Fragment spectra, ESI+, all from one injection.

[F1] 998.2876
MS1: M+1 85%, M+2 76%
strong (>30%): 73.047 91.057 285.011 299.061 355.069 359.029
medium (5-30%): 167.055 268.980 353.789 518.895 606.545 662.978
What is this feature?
Reads as siloxane background ion. Confidence 0.95. RT = 18.8 min Energy setting: 30.

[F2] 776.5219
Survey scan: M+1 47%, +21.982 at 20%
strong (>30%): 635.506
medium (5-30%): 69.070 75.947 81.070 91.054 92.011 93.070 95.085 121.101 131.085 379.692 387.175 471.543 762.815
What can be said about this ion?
Ion formula C44H75NO8P+; adduct and structure open. Class: Glycerophospholipids. Confidence 1.00. RT = 18.8 min Energy setting: 30.
Fragment ions: 69.070 C5H9+; 81.070 C6H9+; 91.054 C7H7+; 93.070 C7H9+; 95.085 C7H11+; 121.101 C9H13+; 131.085 C10H11+

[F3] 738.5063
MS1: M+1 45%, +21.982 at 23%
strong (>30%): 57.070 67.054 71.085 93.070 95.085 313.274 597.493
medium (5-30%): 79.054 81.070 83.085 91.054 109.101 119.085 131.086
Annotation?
Ion formula C41H73NO8P+; adduct and structure open. Class: Glycerophospholipids. Confidence 1.00. RT = 18.9 min Energy setting: 30.
Fragment ions: 57.070 C4H9+; 67.054 C5H7+; 71.085 C5H11+; 79.054 C6H7+; 81.070 C6H9+; 83.085 C6H11+; 91.054 C7H7+; 93.070 C7H9+; 95.085 C7H11+; 109.101 C8H13+; 119.085 C9H11+; 131.086 C10H11+; 313.274 C19H37O3+

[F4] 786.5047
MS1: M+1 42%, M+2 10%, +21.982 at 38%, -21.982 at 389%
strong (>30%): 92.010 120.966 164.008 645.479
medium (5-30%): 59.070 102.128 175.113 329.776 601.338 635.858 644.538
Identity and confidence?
Tentative composition C43H74NNaO8P+. RT = 19.0 min Energy setting: 30.

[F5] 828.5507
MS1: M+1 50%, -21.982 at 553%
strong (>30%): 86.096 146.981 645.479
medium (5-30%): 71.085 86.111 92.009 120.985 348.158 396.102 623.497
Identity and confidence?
Ion C46H80NNaO8P+, likely [M+Na]+ of C46H80NO8P; structure open. Class: Glycerophospholipids. Confidence 0.83. RT = 19.0 min Energy setting: 30.
Fragment ions: 71.085 C5H11+; 86.096 C5H12N+; 146.981 C2H5NaO4P+; 348.158 C22H22NO3+

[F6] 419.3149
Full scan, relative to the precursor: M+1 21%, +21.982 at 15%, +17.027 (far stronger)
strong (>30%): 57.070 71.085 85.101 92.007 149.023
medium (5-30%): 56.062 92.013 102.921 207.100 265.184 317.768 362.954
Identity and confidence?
Ion C26H43O4+, likely [M+H]+ of C26H42O4; structure open. Class: Benzene and substituted derivatives. Confidence 0.94. RT = 19.0 min Energy setting: 30.
Candidates for C26H42O4 [M+H]+, with the chance of each: 30% Diisononyl phthalate, CC(C)CCCCCCOC(=O)c1ccccc1C(=O)OCCCCCCC(C)C; 5% Bis(3,5,5-trimethylhexyl) phthalate, CC(CCOC(=O)c1ccccc1C(=O)OCCC(C)CC(C)(C)C)CC(C)(C)C; 3% bis(2,4-dimethylheptyl) benzene-1,2-dicarboxylate, CCCC(C)CC(C)COC(=O)c1ccccc1C(=O)OCC(C)CC(C)CCC; 62% not listed
Fragment ions: 57.070 C4H9+; 71.085 C5H11+; 85.101 C6H13+; 149.023 C8H5O3+; 207.100 C12H15O3+

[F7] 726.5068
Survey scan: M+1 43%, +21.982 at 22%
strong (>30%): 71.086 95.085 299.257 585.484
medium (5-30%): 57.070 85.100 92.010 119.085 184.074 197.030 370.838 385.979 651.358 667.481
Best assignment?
Ion formula C40H73NO8P+; adduct and structure open. Class: Glycerophospholipids. This scan alone may not settle the call. Confidence 0.97. RT = 19.0 min Energy setting: 30.
Fragment ions: 57.070 C4H9+; 71.086 C5H11+; 85.100 C6H13+; 95.085 C7H11+; 119.085 C9H11+; 184.074 C5H15NO4P+; 299.257 C18H35O3+

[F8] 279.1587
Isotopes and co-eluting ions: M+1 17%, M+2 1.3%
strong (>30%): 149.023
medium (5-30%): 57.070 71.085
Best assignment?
[M+H]+ of C16H22O4; best candidate, uncertain: MEHP, CCCCC(CC)COC(=O)c1ccccc1C(=O)O. Class: Benzene and substituted derivatives. Confidence 0.66. RT = 19.0 min Energy setting: 30.
Candidates for C16H22O4 [M+H]+, with the chance of each: 66% MEHP, CCCCC(CC)COC(=O)c1ccccc1C(=O)O; 4% Octyl hydrogen phthalate, CCCCCCCCOC(=O)c1ccccc1C(=O)O; 30% not listed
Fragment ions: 57.070 C4H9+; 71.085 C5H11+; 149.023 C8H5O3+

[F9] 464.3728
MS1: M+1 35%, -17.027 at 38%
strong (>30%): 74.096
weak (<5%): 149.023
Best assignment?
Tentative composition C28H50NO4+. Confidence 0.78. RT = 19.0 min Energy setting: 30.
Fragment ions: 74.096 C4H12N+; 149.023 C8H5O3+

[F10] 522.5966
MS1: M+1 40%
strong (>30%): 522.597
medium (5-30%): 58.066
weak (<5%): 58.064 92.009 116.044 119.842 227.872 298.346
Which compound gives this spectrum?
Tentative composition C36H76N+. RT = 19.0 min Energy setting: 30.

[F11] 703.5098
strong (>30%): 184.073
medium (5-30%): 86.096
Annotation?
Ion formula C38H73NO8P+; adduct and structure open. Class: Glycerophospholipids. The selected precursor is its M+1 isotope peak. Confidence 0.96. The spectrum may be mixed. RT = 19.1 min Energy setting: 30.

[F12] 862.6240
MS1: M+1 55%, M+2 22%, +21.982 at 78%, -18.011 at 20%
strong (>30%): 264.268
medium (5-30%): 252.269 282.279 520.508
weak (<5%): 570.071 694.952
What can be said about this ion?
A weak lead: Hex2Cer 34:1;O2, C46H87NO13, [M+H]+. Confidence 0.69. RT = 19.1 min Energy setting: 30.
Fragment ions: 252.269 C17H34N+; 264.268 C18H34N+; 282.279 C18H36NO+; 520.508 C34H66NO2+

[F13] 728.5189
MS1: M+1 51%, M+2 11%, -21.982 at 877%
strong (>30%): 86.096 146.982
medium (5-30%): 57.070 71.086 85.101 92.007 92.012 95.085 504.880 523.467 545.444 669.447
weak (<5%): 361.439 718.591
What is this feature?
Ion C38H76NNaO8P+, likely [M+Na]+ of C38H76NO8P; structure open. Class: Glycerophospholipids. Confidence 0.90. RT = 19.1 min Energy setting: 30.
Fragment ions: 57.070 C4H9+; 71.086 C5H11+; 85.101 C6H13+; 86.096 C5H12N+; 95.085 C7H11+; 146.982 C2H5NaO4P+; 669.447 C35H67NaO8P+

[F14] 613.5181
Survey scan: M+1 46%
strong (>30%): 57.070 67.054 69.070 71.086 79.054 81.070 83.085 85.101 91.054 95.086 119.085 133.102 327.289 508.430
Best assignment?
Tentative composition C40H69O4+. RT = 19.1 min Energy setting: 30.
Fragment ions: 57.070 C4H9+; 67.054 C5H7+; 69.070 C5H9+; 71.086 C5H11+; 79.054 C6H7+; 81.070 C6H9+; 83.085 C6H11+; 85.101 C6H13+; 91.054 C7H7+; 95.086 C7H11+; 119.085 C9H11+; 133.102 C10H13+; 327.289 C20H39O3+

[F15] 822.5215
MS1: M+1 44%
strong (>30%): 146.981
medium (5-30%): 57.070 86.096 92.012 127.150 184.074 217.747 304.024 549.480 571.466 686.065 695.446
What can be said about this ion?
Small ions: 86.096 C5H12N+, 57.070 C4H9+. Formula: undetermined. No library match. RT = 19.2 min Energy setting: 30.

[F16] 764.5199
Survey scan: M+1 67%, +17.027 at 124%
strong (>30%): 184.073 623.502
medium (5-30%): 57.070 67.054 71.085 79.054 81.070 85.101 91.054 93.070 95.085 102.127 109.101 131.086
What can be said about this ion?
Tentative composition C43H75NO8P+. Class: Glycerophospholipids. Confidence 0.88. RT = 19.2 min Energy setting: 30.
Fragment ions: 57.070 C4H9+; 67.054 C5H7+; 71.085 C5H11+; 79.054 C6H7+; 81.070 C6H9+; 85.101 C6H13+; 91.054 C7H7+; 93.070 C7H9+; 95.085 C7H11+; 102.127 C6H16N+; 109.101 C8H13+; 131.086 C10H11+; 184.073 C5H15NO4P+; 623.502 C41H67O4+

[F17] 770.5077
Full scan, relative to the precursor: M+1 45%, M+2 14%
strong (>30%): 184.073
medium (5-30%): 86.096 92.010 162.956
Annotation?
Tentative composition C43H74NNaO7P+. This ion alone may not settle the call. Confidence 0.85. RT = 19.2 min Energy setting: 30.
Fragment ions: 86.096 C5H12N+; 92.010 C3H3NNaO+

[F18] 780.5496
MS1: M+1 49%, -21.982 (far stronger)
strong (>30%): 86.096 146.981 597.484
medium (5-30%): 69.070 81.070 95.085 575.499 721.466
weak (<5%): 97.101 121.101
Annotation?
Ion C42H80NNaO8P+, likely [M+Na]+ of C42H80NO8P; structure open. Class: Glycerophospholipids. Confidence 0.83. RT = 19.2 min Energy setting: 30.
Fragment ions: 69.070 C5H9+; 81.070 C6H9+; 86.096 C5H12N+; 95.085 C7H11+; 97.101 C7H13+; 121.101 C9H13+; 146.981 C2H5NaO4P+; 575.499 C35H68NaO4+

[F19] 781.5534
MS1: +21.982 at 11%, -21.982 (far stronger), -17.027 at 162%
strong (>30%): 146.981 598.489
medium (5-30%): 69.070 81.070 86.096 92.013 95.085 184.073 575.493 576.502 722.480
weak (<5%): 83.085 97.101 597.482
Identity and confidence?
Probably PC 34:2, C42H80NO8P, as [M+Na]+. The selected precursor is its M+1 isotope peak. Confidence 0.78. RT = 19.2 min Energy setting: 30.

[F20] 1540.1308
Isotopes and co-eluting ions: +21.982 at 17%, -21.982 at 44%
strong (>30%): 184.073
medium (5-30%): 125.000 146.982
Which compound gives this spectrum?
Tentative composition C86H161N2O16P2+. RT = 19.2 min Energy setting: 30.
Fragment ions: 125.000 C2H6O4P+; 184.073 C5H15NO4P+

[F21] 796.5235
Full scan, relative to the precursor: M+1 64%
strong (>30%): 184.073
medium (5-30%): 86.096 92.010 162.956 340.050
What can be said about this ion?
Probably PC 34:2, C42H80NO8P, as [M+K]+. This ion alone may not settle the call. Confidence 0.80. RT = 19.3 min Energy setting: 30.
Fragment ions: 86.096 C5H12N+; 162.956 C2H5KO4P+; 340.050 C16H16KNO3P+

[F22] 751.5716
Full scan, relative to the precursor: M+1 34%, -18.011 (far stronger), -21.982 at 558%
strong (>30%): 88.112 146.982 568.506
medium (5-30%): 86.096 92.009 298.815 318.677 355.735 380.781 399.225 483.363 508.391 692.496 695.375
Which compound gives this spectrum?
Ion C41H81N2NaO6P+, likely [M+Na]+ of C41H81N2O6P; structure open. Class: Sphingolipids. This scan alone may not settle the call. Confidence 0.92. RT = 19.3 min Energy setting: 30.
Fragment ions: 86.096 C5H12N+; 88.112 C5H14N+; 146.982 C2H5NaO4P+; 508.391 C30H55NO3P+; 692.496 C38H72NNaO6P+

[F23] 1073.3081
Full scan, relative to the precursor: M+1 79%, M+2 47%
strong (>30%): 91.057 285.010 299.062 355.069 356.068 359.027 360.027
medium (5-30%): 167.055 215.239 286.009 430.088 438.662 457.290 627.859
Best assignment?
Reads as siloxane background ion. Confidence 0.95. RT = 19.3 min Energy setting: 30.

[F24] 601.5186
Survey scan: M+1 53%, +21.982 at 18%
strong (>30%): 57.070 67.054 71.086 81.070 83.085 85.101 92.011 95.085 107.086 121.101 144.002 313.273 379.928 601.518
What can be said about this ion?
Ion C39H69O4+, likely [M+H-H2O]+ of C39H70O5; structure open. Class: Glycerolipids. This scan alone may not settle the call. Confidence 0.85. RT = 19.3 min Energy setting: 30.
Fragment ions: 57.070 C4H9+; 67.054 C5H7+; 71.086 C5H11+; 81.070 C6H9+; 83.085 C6H11+; 85.101 C6H13+; 95.085 C7H11+; 107.086 C8H11+; 121.101 C9H13+; 313.273 C19H37O3+; 601.518 C39H69O4+ precursor

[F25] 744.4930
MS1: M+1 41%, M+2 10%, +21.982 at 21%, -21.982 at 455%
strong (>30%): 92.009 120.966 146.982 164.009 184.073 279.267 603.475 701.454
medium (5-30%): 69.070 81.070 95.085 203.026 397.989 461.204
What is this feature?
Tentative composition C41H72NNaO7P+. Confidence 0.69. RT = 19.4 min Energy setting: 30.
Fragment ions: 69.070 C5H9+; 81.070 C6H9+; 95.085 C7H11+; 146.982 C2H5NaO4P+; 279.267 C19H35O+; 461.204 C23H35NaO6P+

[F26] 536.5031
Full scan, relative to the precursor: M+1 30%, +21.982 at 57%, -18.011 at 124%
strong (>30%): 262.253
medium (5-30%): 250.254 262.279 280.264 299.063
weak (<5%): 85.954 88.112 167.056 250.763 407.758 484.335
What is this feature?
Tentative composition C34H66NO3+. This ion alone may not settle the call. Confidence 0.75. RT = 19.4 min Energy setting: 30.
Fragment ions: 88.112 C5H14N+; 262.253 C18H32N+; 280.264 C18H34NO+

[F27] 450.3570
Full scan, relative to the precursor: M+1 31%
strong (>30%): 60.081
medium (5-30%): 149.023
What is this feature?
Tentative composition C27H48NO4+. This scan alone may not settle the call. Confidence 0.87. RT = 19.4 min Energy setting: 30.
Fragment ions: 60.081 C3H10N+; 149.023 C8H5O3+

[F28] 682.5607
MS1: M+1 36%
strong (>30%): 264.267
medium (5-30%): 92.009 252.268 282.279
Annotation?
Probably HexCer 34:1;O2, C40H77NO8, as [M+H-H2O]+. Confidence 0.80. RT = 19.4 min Energy setting: 30.
Fragment ions: 252.268 C17H34N+; 264.267 C18H34N+; 282.279 C18H36NO+

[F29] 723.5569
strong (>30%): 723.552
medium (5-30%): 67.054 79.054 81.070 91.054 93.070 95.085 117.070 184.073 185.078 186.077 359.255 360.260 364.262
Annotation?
Small ions: 117.070 C9H9+, 95.085 C7H11+, 93.070 C7H9+, 91.054 C7H7+, 81.070 C6H9+, 79.054 C6H7+, 67.054 C5H7+. Commonly read as 91.054 (benzyl or tropylium), though other structures fit. Formula: undetermined. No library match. The spectrum may be mixed. RT = 19.4 min Energy setting: 30.

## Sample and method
Species: Mus musculus
Acquired on: Thermo Q Exactive Orbitrap
Dose: 100 uM
Treatment: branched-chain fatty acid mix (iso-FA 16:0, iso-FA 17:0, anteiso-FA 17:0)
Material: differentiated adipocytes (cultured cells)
Genotype: wild type
Time: 96 h
Strain: 3T3-L1
Dataset: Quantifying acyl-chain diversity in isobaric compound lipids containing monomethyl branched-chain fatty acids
